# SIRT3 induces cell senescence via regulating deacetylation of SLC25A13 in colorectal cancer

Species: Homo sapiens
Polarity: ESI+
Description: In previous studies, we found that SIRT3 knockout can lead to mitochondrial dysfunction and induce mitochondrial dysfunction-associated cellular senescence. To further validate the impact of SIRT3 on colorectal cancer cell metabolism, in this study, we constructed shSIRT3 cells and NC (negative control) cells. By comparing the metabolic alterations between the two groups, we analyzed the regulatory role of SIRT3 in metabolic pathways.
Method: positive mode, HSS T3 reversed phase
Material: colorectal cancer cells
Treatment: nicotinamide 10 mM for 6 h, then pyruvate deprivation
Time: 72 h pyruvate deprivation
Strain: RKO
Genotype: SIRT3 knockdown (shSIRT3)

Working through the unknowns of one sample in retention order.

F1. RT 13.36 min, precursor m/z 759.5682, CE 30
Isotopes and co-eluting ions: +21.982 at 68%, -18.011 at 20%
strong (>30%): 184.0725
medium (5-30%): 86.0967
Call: Likely the lipid PC 34:2 (C42H80NO8P, [M+H]+). The selected precursor is its M+1 isotope peak. Confidence 0.88.

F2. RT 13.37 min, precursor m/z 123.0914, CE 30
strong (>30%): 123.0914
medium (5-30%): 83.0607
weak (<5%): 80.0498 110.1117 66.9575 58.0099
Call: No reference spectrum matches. Candidate ion formulas, none certain: C7H11N2+ (61% of fragment height). By mass alone: 83.0607 C4H7N2+, 80.0498 C5H6N+. The spectrum may be mixed.

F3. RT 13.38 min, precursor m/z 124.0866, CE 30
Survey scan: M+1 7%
strong (>30%): 124.0866 [C6H10N3+ precursor]
medium (5-30%): 83.0608 [C4H7N2+ (loss of C2H3N)]
weak (<5%): 70.9976
Call: The ion is C6H10N3+. A better scan would help confirm this. Confidence 0.92.

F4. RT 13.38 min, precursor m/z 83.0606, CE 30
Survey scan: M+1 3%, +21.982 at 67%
strong (>30%): 83.0606 [C4H7N2+ precursor]
medium (5-30%): 56.0501 [C3H6N+ (loss of HCN)]
weak (<5%): 55.0547 66.0343 [C4H4N+ (loss of NH3)] 50.9781
Call: Likely formula C4H6N2 ([M+H]+, ion C4H7N2+). Confidence 0.71.
Chance of each structure for C4H6N2 [M+H]+: Fomepizole, Cc1cn[nH]c1 0.23 | 4-methylimidazole, Cc1cnc[nH]1 0.06 | 1-Methylimidazole, Cn1ccnc1 0.05 | 2-Methylimidazole, Cc1ncc[nH]1 0.04 | other 0.62

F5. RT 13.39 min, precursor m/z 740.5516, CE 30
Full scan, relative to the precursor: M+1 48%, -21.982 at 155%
strong (>30%): 681.4798 [C37H71NaO7P+ (loss of C3H9N)] 146.9812 [C2H5NaO4P+] 740.5516 [C40H80NNaO7P+ precursor] 86.0967 [C5H12N+] 57.0705 [C4H9+] 71.0860 [C5H11+] 599.4998 85.1015 [C6H13+]
medium (5-30%): 682.4829 184.0727 535.5089 [C35H67O3+] 164.0077 [C2H8NNaO4P+] 57.0341 [C3H5O+] 95.0857 [C7H11+] 120.9659 81.0702 [C6H9+] 313.2719 557.4952 83.0859 [C6H11+] 69.0704 [C5H9+] 600.5044 67.0547 [C5H7+]
Call: Best ion formula, uncertain: C40H80NNaO7P+. Class: Glycerophospholipids. Confidence 0.71.

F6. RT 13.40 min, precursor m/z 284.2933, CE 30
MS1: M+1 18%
strong (>30%): 284.2935 [C18H38NO+ precursor]
medium (5-30%): 57.0705 [C4H9+]
weak (<5%): 69.0704 [C5H9+] 84.0811 [C5H10N+] 83.0859 [C6H11+] 71.0860 [C5H11+] 70.0656 [C4H8N+] 152.0560 55.0549 [C4H7+] 97.1014 [C7H13+] 85.1014 [C6H13+] 252.1139 266.2827 67.0545 [C5H7+] 81.0701 [C6H9+] 95.0855 [C7H11+] 89.0598 111.1169 [C8H15+] 98.0963 [C6H12N+]
Call: Likely formula C18H37NO ([M+H]+, ion C18H38NO+). Confidence 0.89.
Chance of each structure for C18H37NO [M+H]+: N-octadecylidenehydroxylamine, CCCCCCCCCCCCCCCCCC=NO 0.18 | other 0.82

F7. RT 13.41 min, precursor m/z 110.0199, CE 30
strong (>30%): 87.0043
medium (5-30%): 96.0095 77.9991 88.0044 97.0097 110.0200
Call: Reads as magnesium adduct ion (MgC2H4N3O+). A better scan would help confirm this. Confidence 0.90.

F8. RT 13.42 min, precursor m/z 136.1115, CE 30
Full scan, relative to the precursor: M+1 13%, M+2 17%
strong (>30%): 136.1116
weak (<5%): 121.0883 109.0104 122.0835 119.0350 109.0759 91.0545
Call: The ion is C9H14N+.

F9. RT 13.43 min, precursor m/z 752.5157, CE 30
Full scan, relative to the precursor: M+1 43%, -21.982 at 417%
strong (>30%): 146.9812 [C2H5NaO4P+] 752.5159 [C40H76NNaO8P+ precursor] 86.0967 [C5H12N+] 184.0726 569.4509 693.4429
medium (5-30%): 59.0497 [C3H7O+] 547.4695 81.0702 [C6H9+] 95.0857 [C7H11+] 389.3027 [C23H42NaO3+] 67.0547 [C5H7+] 570.4542 69.0704 [C5H9+] 361.2721 694.4452 83.0858 [C6H11+] 121.1010 [C9H13+] 93.0700 [C7H9+] 109.1011 [C8H13+] 97.1013 [C7H13+] 57.0341 [C3H5O+]
Call: The ion is C40H76NNaO8P+. Class: Glycerophospholipids. Confidence 0.93.

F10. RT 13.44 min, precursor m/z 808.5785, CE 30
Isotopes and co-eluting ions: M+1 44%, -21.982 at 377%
strong (>30%): 184.0726 146.9812 [C2H5NaO4P+]
medium (5-30%): 808.5786 [C44H84NNaO8P+ precursor] 86.0967 [C5H12N+] 749.5051 625.5131
weak (<5%): 603.5314 [C37H72NaO4+]
Call: Best ion formula, uncertain: C44H84NNaO8P+. Class: Glycerophospholipids. A better scan would help confirm this. Confidence 0.75.

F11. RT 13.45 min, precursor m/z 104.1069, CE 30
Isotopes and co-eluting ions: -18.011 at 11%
strong (>30%): 104.1070 [C5H14NO+ precursor]
medium (5-30%): 60.0814 [C3H10N+ (loss of C2H4O)] 58.0657 [C3H8N+ (loss of C2H6O)]
Call: Tentatively Choline, C[N+](C)(C)CCO or a related isomer (C5H14NO, [M]+). Class: Organonitrogen compounds. Confidence 0.62.
Chance of each structure for C5H14NO [M]+: Choline, C[N+](C)(C)CCO 0.47 | other 0.53

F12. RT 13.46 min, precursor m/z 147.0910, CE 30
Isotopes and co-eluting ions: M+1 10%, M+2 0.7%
strong (>30%): 147.0911 [C9H11N2+ precursor]
weak (<5%): 123.9642 79.0545 [C6H7+ (loss of C3H4N2)] 106.0649 [C7H8N+ (loss of C2H3N)]
Call: The ion is C9H11N2+. Confidence 0.97.

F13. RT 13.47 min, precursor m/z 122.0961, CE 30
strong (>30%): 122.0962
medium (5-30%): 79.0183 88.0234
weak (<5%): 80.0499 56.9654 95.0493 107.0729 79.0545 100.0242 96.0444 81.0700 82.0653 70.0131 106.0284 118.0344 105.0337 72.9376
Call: The ion is C8H12N+. A better scan would help confirm this. The spectrum may be mixed.

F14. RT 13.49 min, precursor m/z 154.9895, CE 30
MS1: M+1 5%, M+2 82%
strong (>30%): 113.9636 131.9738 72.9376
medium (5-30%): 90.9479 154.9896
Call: Likely inorganic or metal-containing ion. Confidence 0.80.

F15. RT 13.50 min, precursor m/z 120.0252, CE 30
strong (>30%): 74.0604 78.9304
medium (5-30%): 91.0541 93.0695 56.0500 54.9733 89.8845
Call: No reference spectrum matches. No formula scored well.

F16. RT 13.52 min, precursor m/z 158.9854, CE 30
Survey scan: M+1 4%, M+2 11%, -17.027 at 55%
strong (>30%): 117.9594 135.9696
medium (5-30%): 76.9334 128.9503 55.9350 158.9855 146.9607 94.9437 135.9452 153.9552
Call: Likely inorganic or metal-containing ion. Confidence 0.80.

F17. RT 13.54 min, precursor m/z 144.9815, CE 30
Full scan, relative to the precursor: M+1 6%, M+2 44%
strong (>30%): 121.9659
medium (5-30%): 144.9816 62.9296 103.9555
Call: Likely inorganic or metal-containing ion. Confidence 0.80.

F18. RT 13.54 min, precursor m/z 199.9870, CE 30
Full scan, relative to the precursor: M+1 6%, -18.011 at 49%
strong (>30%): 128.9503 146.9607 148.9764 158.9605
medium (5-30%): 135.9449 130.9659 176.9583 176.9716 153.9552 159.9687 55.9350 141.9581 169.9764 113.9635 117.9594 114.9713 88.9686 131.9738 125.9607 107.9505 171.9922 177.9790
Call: Likely inorganic or metal-containing ion. Confidence 0.80.

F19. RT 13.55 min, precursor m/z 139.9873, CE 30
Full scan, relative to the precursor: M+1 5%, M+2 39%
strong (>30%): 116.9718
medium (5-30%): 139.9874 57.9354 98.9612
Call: Likely inorganic or metal-containing ion. Confidence 0.80.

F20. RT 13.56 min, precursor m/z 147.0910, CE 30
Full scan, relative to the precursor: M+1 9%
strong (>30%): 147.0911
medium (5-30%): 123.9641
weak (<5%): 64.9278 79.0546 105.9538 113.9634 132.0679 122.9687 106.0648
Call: Likely inorganic or metal-containing ion. Confidence 0.80.

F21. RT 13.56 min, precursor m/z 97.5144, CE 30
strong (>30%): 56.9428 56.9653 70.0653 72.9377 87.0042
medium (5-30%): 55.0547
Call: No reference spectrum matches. No formula scored well. The spectrum may be mixed.

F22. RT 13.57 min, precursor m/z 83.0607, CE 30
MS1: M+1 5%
strong (>30%): 56.0502 [C3H6N+ (loss of HCN)] 83.0607 [C4H7N2+ precursor]
medium (5-30%): 55.0548 53.0028
Call: Likely formula C4H6N2 ([M+H]+, ion C4H7N2+). Confidence 0.73.
Chance of each structure for C4H6N2 [M+H]+: Fomepizole, Cc1cn[nH]c1 0.23 | 4-methylimidazole, Cc1cnc[nH]1 0.06 | 1-Methylimidazole, Cn1ccnc1 0.05 | 2-Methylimidazole, Cc1ncc[nH]1 0.04 | other 0.62
